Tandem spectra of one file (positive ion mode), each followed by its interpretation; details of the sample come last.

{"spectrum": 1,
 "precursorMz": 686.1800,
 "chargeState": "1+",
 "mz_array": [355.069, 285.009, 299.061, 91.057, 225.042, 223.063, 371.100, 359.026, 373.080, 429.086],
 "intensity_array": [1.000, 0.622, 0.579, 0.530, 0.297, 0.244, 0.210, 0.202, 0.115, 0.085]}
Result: Reads as siloxane background ion. Eluted at 12.6 min.

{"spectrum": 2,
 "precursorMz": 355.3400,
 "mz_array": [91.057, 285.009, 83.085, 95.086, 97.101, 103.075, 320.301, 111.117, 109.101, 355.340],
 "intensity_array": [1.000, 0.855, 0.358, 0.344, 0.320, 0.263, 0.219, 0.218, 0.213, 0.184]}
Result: Tentative composition C22H44NO2+. What was isolated is the M+1 isotope of that ion. Eluted at 11.2 min.

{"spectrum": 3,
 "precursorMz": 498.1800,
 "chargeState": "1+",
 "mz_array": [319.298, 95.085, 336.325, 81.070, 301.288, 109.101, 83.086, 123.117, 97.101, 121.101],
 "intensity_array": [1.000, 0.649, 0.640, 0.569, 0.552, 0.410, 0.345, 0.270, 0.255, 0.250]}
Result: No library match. No formula scored well. Fragments with one fitting formula: 123.117 C9H15+, 121.101 C9H13+, 109.101 C8H13+, 97.101 C7H13+, 95.085 C7H11+, 83.086 C6H11+, 81.070 C6H9+. Eluted at 12.2 min.

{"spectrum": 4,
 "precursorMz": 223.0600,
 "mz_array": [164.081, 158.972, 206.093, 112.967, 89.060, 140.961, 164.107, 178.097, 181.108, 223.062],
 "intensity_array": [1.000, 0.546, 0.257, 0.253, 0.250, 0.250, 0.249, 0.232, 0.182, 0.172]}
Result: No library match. No formula scored well. Eluted at 12.0 min.

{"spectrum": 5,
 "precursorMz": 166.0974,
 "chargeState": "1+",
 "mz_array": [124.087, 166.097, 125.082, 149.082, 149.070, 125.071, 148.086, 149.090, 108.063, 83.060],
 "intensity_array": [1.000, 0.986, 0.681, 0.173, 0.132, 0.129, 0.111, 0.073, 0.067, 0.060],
 "ion": ["C6H10N3+", "C8H12N3O+ (precursor)", "", "", "C8H9N2O+", "C6H9N2O+", "C8H10N3+", "", "", "C4H7N2+"]}
Result: C8H12N3O+; most likely C8H11N3O as [M+H]+. No structure assigned. Eluted at 13.1 min.
Candidates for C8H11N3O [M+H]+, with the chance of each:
  1-(4,6-dimethyl-1,3,5-triazin-2-yl)propan-2-one, CC(=O)Cc1nc(C)nc(C)n1 9%
  N-(4,6-dimethylpyrimidin-2-yl)acetamide, CC(=O)Nc1nc(C)cc(C)n1 5%
  none of these 86%

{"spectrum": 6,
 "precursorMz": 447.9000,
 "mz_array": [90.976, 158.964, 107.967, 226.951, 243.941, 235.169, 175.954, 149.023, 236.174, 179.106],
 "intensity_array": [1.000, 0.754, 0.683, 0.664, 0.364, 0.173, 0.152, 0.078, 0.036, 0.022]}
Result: Reads as inorganic or metal-containing ion. Eluted at 13.0 min.

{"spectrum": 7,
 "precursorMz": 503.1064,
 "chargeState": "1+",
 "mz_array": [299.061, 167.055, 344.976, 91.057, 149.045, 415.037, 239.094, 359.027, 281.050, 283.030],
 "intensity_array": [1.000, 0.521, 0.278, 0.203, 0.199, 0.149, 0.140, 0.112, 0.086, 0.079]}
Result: Reads as siloxane background ion. Eluted at 12.0 min.

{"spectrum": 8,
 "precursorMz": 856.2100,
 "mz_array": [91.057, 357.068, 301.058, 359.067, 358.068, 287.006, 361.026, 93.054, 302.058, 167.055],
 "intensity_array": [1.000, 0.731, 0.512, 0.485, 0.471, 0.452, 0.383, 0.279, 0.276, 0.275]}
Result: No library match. No formula scored well. Fragments with one fitting formula: 93.054 C3H9O3+. Eluted at 11.6 min.

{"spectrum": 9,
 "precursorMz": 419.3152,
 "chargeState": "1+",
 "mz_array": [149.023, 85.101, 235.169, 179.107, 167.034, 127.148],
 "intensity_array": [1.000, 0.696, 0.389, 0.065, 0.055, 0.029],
 "ion": ["C8H5O3+", "C6H13+", "C15H23O2+", "C11H15O2+", "C8H7O4+", ""]}
Result: Tentatively Diisononyl phthalate, CC(C)CCCCCCOC(=O)c1ccccc1C(=O)OCCCCCCC(C)C or a related isomer (C26H42O4, [M+H]+). Eluted at 12.2 min.
Candidates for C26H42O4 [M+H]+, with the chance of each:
  Diisononyl phthalate, CC(C)CCCCCCOC(=O)c1ccccc1C(=O)OCCCCCCC(C)C 51%
  Bis(3,5,5-trimethylhexyl) phthalate, CC(CCOC(=O)c1ccccc1C(=O)OCCC(C)CC(C)(C)C)CC(C)(C)C 6%
  Dinonyl phthalate, CCCCCCCCCOC(=O)c1ccccc1C(=O)OCCCCCCCCC 5%
  none of these 38%

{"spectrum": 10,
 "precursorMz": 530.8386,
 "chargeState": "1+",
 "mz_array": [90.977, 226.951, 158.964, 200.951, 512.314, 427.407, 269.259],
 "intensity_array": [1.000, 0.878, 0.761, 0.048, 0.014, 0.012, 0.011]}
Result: Likely salt cluster ion: C5H9O12Cl2Na7K+. Eluted at 13.0 min.

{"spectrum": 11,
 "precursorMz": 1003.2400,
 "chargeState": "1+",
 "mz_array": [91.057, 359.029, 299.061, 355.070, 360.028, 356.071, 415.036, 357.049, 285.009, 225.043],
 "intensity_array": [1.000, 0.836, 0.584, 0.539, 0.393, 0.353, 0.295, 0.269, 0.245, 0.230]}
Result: Reads as siloxane background ion. Eluted at 12.7 min.

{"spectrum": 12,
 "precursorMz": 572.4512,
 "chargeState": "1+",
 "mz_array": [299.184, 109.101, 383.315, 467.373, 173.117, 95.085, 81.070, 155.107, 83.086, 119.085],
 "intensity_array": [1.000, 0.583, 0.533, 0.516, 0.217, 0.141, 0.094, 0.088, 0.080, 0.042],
 "ion": ["C16H27O5+", "C8H13+", "C23H43O4+", "C28H51O5+", "C9H17O3+", "C7H11+", "C6H9+", "C9H15O2+", "C6H11+", "C9H11+"]}
Result: Tentative composition C32H62NO7+. Eluted at 12.6 min.

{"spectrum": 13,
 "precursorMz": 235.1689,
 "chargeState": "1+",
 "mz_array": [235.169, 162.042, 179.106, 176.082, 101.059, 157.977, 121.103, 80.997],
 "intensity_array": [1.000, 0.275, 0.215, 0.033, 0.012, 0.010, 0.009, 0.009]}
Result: The ion is C15H23O2+. Eluted at 12.1 min.

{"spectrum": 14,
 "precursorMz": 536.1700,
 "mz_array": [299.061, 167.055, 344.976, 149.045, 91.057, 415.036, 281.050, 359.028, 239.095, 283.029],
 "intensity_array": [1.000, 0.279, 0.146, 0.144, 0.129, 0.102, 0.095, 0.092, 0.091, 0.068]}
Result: Reads as siloxane background ion. Eluted at 12.2 min.

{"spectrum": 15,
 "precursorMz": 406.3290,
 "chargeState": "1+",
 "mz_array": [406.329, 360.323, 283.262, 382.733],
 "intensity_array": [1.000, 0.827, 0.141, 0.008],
 "ion": ["C23H45NNaO3+ (precursor)", "C22H43NNaO+", "C18H35O2+", ""]}
Result: C23H45NNaO3+; most likely C23H45NO3 as [M+Na]+. No structure assigned. Eluted at 11.5 min.
Candidates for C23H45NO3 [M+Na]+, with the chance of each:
  Serinolamide A, CCCCCCCCCCCCCC=CCCC(=O)N(C)C(CO)COC 19%
  11-(dodecanoylamino)undecanoic acid, CCCCCCCCCCCC(=O)NCCCCCCCCCCC(=O)O 4%
  none of these 77%

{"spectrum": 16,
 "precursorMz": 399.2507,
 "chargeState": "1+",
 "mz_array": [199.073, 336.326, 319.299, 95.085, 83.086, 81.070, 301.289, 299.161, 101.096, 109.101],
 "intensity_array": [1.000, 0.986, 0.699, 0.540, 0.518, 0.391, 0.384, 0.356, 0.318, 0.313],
 "ion": ["C6H16O5P+", "", "", "C7H11+", "C6H11+", "C6H9+", "", "C12H28O6P+ (*OP(=O)(OCCOCCCC)OCCOCCCC)", "C6H13O+ (*CCOCCCC)", "C8H13+"]}
Result: Likely Tri(butoxyethyl)phosphate, CCCCOCCOP(=O)(OCCOCCCC)OCCOCCCC (C18H39O7P, [M+H]+). This scan alone may not settle the call. Eluted at 11.7 min.
Candidates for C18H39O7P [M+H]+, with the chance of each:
  Tri(butoxyethyl)phosphate, CCCCOCCOP(=O)(OCCOCCCC)OCCOCCCC 87%
  none of these 13%

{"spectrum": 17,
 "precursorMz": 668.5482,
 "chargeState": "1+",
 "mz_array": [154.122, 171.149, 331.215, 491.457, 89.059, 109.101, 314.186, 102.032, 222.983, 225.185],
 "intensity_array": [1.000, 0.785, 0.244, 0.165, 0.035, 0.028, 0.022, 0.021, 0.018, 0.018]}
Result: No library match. No formula scored well. Fragments with one fitting formula: 171.149 C9H19N2O+, 154.122 C9H16NO+. Eluted at 12.6 min.

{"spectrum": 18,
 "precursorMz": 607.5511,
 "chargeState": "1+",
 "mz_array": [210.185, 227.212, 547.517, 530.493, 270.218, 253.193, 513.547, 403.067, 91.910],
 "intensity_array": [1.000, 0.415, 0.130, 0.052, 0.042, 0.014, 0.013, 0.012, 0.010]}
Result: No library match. Ranked ion formulas (unconfirmed): C36H71N4O3+ 0.20. Eluted at 12.7 min.

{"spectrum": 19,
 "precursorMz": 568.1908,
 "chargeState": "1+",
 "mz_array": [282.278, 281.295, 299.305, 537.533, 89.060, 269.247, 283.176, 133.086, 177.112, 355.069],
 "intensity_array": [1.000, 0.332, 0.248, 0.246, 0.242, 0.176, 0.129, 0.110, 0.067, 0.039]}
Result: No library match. No formula scored well. Fragments with one fitting formula: 133.086 C6H13O3+, 89.060 C4H9O2+. Commonly read as 89.060 (polyethylene glycol unit), though other structures fit. Eluted at 11.2 min.

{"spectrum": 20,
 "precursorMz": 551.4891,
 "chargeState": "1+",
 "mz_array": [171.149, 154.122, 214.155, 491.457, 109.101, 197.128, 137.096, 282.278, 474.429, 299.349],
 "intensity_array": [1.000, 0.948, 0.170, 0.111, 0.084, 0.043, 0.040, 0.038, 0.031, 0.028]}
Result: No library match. Ranked ion formulas (unconfirmed): C32H63N4O3+ 0.68. The first would be C32H62N4O3 as [M+H]+. If C32H63N4O3+: assigned ions: 491.457 C31H59N2O2+, 214.155 C10H20N3O2+, 197.128 C10H17N2O2+, 171.149 C9H19N2O+, 154.122 C9H16NO+, 109.101 C8H13+. Eluted at 11.6 min.

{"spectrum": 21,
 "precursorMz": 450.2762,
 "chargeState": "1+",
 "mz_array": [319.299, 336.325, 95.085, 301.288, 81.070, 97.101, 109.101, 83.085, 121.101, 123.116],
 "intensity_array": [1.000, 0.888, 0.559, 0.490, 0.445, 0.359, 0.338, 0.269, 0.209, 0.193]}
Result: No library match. No formula scored well. Fragments with one fitting formula: 123.116 C9H15+, 121.101 C9H13+, 109.101 C8H13+, 97.101 C7H13+, 95.085 C7H11+, 83.085 C6H11+, 81.070 C6H9+. Eluted at 11.8 min.

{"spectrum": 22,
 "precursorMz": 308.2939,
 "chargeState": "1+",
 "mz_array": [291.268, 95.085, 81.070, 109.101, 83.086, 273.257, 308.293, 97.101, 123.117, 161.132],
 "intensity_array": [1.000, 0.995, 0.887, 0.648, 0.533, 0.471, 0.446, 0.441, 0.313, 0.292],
 "ion": ["C20H35O+", "C7H11+", "C6H9+", "C8H13+", "C6H11+", "C20H33+", "C20H38NO+ (precursor)", "C7H13+", "C9H15+", "C12H17+"]}
Result: C20H38NO+; most likely C20H37NO as [M+H]+. No structure assigned. Eluted at 11.3 min.

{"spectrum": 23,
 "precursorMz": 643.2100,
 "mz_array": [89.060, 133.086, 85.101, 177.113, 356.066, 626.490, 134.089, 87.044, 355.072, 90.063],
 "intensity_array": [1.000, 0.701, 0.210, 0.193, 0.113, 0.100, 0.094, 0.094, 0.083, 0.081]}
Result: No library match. No formula scored well. Fragments with one fitting formula: 133.086 C6H13O3+, 89.060 C4H9O2+, 87.044 C4H7O2+, 85.101 C6H13+. Commonly read as 133.086 (polyethylene glycol unit), 89.060 (polyethylene glycol unit), though other structures fit. Eluted at 11.5 min.

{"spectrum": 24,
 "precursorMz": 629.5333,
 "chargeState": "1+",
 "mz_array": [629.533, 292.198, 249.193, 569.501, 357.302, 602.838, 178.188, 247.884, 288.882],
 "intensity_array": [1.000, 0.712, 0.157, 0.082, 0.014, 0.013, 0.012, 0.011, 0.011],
 "ion": ["C36H70N4NaO3+ (precursor)", "C14H27N3NaO2+", "C13H26N2NaO+", "C35H66N2NaO2+", "", "", "", "", ""]}
Result: Tentative composition C36H70N4NaO3+. Eluted at 12.7 min.

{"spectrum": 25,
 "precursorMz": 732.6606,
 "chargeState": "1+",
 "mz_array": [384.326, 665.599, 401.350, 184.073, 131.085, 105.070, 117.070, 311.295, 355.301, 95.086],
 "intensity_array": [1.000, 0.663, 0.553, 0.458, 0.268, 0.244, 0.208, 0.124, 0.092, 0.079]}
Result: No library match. Ranked ion formulas (unconfirmed): C45H86N3O4+ 0.19. Fragments with one fitting formula: 131.085 C10H11+, 117.070 C9H9+, 105.070 C8H9+, 95.086 C7H11+. Eluted at 12.1 min.

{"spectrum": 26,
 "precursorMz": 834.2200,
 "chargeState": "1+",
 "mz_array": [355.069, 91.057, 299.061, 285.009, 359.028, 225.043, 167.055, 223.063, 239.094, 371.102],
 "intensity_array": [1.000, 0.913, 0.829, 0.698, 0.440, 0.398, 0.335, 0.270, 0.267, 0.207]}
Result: Reads as siloxane background ion. Eluted at 11.6 min.

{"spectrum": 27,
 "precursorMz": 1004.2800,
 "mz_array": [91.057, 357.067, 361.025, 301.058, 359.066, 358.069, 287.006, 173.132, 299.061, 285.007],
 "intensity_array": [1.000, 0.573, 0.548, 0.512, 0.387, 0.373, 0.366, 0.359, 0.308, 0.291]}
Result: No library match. No formula scored well. Fragments with one fitting formula: 173.132 C13H17+. Eluted at 12.5 min.

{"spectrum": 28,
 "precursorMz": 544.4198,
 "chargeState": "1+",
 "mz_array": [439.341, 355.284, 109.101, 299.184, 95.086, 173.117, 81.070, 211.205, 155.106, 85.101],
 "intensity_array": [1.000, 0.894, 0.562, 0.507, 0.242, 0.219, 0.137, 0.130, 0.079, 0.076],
 "ion": ["C26H47O5+", "C21H39O4+", "C8H13+", "C16H27O5+", "C7H11+", "C9H17O3+", "C6H9+", "C14H27O+", "C9H15O2+", "C6H13+"]}
Result: Tentative composition C30H58NO7+. Eluted at 12.0 min.

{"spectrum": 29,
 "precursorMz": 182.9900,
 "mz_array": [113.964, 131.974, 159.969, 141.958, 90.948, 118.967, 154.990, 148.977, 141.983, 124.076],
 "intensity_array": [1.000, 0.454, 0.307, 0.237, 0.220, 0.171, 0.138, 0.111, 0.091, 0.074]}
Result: Reads as inorganic or metal-containing ion. Eluted at 11.8 min.

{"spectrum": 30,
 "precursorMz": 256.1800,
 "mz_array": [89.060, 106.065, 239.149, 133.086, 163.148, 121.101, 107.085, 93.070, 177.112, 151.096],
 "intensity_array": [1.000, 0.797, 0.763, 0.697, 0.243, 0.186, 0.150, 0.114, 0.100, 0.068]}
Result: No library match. No formula scored well. Fragments with one fitting formula: 163.148 C12H19+, 121.101 C9H13+, 107.085 C8H11+, 106.065 C7H8N+, 93.070 C7H9+. Eluted at 11.2 min.

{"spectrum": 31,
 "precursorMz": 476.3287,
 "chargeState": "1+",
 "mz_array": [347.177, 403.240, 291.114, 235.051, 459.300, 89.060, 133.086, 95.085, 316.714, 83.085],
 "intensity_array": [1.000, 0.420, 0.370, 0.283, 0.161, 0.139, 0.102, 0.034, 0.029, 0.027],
 "ion": ["C20H28O3P+", "C24H36O3P+", "C16H20O3P+", "C12H12O3P+", "C28H44O3P+", "", "", "", "", ""]}
Result: [M+NH4]+ of C28H43O3P; best candidate, uncertain: bis(2,4-ditert-butylphenyl) hydrogen phosphite, CC(C)(C)c1ccc(OP(O)Oc2ccc(C(C)(C)C)cc2C(C)(C)C)c(C(C)(C)C)c1. Class: Benzene and substituted derivatives. Eluted at 11.9 min.
Candidates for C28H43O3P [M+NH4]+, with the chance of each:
  bis(2,4-ditert-butylphenyl) hydrogen phosphite, CC(C)(C)c1ccc(OP(O)Oc2ccc(C(C)(C)C)cc2C(C)(C)C)c(C(C)(C)C)c1 55%
  none of these 45%

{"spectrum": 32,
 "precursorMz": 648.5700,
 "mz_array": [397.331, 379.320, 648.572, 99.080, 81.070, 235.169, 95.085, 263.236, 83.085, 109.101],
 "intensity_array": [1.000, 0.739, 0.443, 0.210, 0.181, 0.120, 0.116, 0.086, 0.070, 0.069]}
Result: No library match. No formula scored well. Fragments with one fitting formula: 109.101 C8H13+, 99.080 C6H11O+, 95.085 C7H11+, 83.085 C6H11+, 81.070 C6H9+. Eluted at 12.1 min.

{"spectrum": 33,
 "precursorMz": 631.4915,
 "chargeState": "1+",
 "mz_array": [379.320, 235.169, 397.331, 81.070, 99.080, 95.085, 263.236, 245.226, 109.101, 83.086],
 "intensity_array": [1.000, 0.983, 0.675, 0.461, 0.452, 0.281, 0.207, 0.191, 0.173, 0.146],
 "ion": ["C24H43O3+", "C15H23O2+", "C24H45O4+", "C6H9+", "C6H11O+", "C7H11+", "C18H31O+", "C18H29+", "C8H13+", "C6H11+"]}
Result: Tentative composition C39H67O6+. This ion alone may not settle the call. Eluted at 12.1 min.

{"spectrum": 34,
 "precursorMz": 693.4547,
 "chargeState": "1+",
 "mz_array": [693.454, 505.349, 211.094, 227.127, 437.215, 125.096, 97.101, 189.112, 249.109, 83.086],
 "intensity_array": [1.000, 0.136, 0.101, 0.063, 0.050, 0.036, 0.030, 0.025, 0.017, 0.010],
 "ion": ["C37H66NaO10+ (precursor)", "", "C9H16NaO4+", "C12H19O4+", "C21H34NaO8+", "C8H13O+", "C7H13+", "C9H17O4+", "C12H18NaO4+", "C6H11+"]}
Result: Tentative composition C37H66NaO10+. Eluted at 11.7 min.

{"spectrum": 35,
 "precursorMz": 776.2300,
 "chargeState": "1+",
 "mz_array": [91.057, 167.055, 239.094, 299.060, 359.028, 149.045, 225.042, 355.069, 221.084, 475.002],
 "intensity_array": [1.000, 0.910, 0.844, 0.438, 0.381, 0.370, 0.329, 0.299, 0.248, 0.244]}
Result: Reads as siloxane background ion. Eluted at 12.8 min.
